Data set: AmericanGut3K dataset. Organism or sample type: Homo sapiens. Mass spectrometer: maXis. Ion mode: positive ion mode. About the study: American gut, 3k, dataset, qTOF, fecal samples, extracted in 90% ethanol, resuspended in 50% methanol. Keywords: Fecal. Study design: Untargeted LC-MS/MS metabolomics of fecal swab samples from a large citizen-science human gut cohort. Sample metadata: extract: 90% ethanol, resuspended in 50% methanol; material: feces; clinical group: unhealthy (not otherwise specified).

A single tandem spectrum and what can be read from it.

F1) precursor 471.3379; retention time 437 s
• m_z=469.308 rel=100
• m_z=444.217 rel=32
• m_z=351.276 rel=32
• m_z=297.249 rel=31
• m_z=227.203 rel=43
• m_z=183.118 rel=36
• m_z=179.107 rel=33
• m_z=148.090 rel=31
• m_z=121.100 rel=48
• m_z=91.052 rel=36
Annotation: Fragments with one fitting formula: 121.100 C9H13+. No confident formula. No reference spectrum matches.
